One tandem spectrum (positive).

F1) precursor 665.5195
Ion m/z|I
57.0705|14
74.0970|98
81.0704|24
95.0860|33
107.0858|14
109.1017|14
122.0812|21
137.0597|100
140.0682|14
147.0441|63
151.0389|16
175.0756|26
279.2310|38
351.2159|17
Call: By mass alone: 151.0389 C8H7O3+, 122.0812 C4H12NO3+, 109.1017 C8H13+, 107.0858 C8H11+, 95.0860 C7H11+, 81.0704 C6H9+. No confident formula. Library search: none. Retention time: 331 s.

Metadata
Source given for the study: environmental samples
Acquired on: Q Exactive HF
Preparation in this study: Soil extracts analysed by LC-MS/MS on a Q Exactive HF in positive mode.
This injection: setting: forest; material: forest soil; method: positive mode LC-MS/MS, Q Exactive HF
Study: Tuebingen Forest Soil Meta-Metabolome
MassIVE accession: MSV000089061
